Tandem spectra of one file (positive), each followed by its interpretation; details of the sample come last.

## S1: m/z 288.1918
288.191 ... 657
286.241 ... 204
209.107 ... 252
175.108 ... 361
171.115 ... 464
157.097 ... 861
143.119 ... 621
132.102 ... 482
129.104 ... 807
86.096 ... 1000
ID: Ion formula probably C13H26N3O4+. A better scan would help confirm this. tR 128 s.

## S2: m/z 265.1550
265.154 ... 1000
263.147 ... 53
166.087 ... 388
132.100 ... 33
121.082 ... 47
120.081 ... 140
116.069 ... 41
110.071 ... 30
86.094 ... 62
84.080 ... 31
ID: Ion C14H21N2O3+, likely [M+H]+ of C14H20N2O3; structure open. Likely class: Carboxylic acids and derivatives. (p = 0.88). tR 129 s.
Annotated peaks: 265.154 = C14H21N2O3+ (precursor) | 166.087 = C9H12NO2+ (loss of C5H9NO) | 120.081 = C8H10N+ | 84.080 = C5H10N+
Chance of each structure for C14H20N2O3 [M+H]+: 21% 2-(5-aminopentanoylamino)-3-phenylpropanoic acid, NCCCCC(=O)NC(Cc1ccccc1)C(=O)O | 7% Valylphenylalanine, CC(C)C(N)C(=O)NC(Cc1ccccc1)C(=O)O | 72% something else

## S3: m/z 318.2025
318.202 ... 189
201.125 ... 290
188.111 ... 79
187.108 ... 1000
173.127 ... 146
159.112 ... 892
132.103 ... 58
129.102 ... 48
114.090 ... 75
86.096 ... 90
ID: Ion C14H28N3O5+, likely [M+H]+ of C14H27N3O5; structure open. A better scan would help confirm this. (p = 0.93). tR 129 s.
Annotated peaks: 318.202 = C14H28N3O5+ (precursor) | 187.108 = C8H15N2O3+ | 159.112 = C7H15N2O2+ | 129.102 = C6H13N2O+ | 86.096 = C5H12N+

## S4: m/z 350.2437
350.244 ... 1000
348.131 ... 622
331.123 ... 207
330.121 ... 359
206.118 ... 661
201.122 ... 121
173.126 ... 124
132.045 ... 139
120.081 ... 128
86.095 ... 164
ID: Ion formula probably C19H32N3O3+. tR 129 s.

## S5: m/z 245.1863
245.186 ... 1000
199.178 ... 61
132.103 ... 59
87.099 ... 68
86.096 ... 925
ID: Ion C12H25N2O3+, likely [M+H]+ of C12H24N2O3; structure open. Likely class: Carboxylic acids and derivatives. A better scan would help confirm this. (p = 0.86). tR 130 s.
Annotated peaks: 245.186 = C12H25N2O3+ (precursor) | 86.096 = C5H12N+
Chance of each structure for C12H24N2O3 [M+H]+: 23% Leucylleucine, CC(C)CC(N)C(=O)NC(CC(C)C)C(=O)O | 6% H-Leu-Ile-OH, CCC(C)C(NC(=O)C(N)CC(C)C)C(=O)O | 4% H-Ile-Leu-OH, CCC(C)C(N)C(=O)NC(CC(C)C)C(=O)O | 67% something else

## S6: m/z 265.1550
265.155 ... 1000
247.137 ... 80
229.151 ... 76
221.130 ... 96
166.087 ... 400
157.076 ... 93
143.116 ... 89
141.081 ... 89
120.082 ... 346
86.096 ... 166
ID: Ion C14H21N2O3+, likely [M+H]+ of C14H20N2O3; structure open. tR 130 s.

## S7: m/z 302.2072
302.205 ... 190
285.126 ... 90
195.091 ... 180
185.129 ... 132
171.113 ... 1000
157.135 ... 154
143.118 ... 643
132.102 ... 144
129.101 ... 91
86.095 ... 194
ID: Ion C14H28N3O4+, likely [M+H]+ of C14H27N3O4; structure open. A better scan would help confirm this. (p = 0.93). tR 130 s.
Annotated peaks: 302.205 = C14H28N3O4+ (precursor) | 185.129 = C9H17N2O2+ | 171.113 = C8H15N2O2+ | 143.118 = C7H15N2O+ | 132.102 = C6H14NO2+ | 129.101 = C6H13N2O+ | 86.095 = C5H12N+
Chance of each structure for C14H27N3O4 [M+H]+: 16% Ala-Leu-Val, CC(C)CC(NC(=O)C(C)N)C(=O)NC(C(=O)O)C(C)C | 8% Ala-Ile-Val, CCC(C)C(NC(=O)C(C)N)C(=O)NC(C(=O)O)C(C)C | 3% Ala-Val-Leu, CC(C)CC(NC(=O)C(NC(=O)C(C)N)C(C)C)C(=O)O | 73% something else

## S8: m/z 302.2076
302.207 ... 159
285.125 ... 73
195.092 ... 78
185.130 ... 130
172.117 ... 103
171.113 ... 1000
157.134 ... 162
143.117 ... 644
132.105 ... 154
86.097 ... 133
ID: Ion C14H28N3O4+, likely [M+H]+ of C14H27N3O4; structure open. A better scan would help confirm this. (p = 0.93). tR 131 s.
Annotated peaks: 302.207 = C14H28N3O4+ (precursor) | 171.113 = C8H15N2O2+ | 157.134 = C8H17N2O+ | 143.117 = C7H15N2O+ | 86.097 = C5H12N+
Chance of each structure for C14H27N3O4 [M+H]+: 16% Ala-Leu-Val, CC(C)CC(NC(=O)C(C)N)C(=O)NC(C(=O)O)C(C)C | 8% Ala-Ile-Val, CCC(C)C(NC(=O)C(C)N)C(=O)NC(C(=O)O)C(C)C | 3% Ala-Val-Leu, CC(C)CC(NC(=O)C(NC(=O)C(C)N)C(C)C)C(=O)O | 73% something else

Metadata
Organism: Mus musculus
MS platform: maXis
Material: feces
Method: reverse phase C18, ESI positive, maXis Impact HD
Time: 2-3 months
Strain: FVB
Extract: ethanol-water (9:1)
Treatment: normal chow diet
Antibiotics: none
Title: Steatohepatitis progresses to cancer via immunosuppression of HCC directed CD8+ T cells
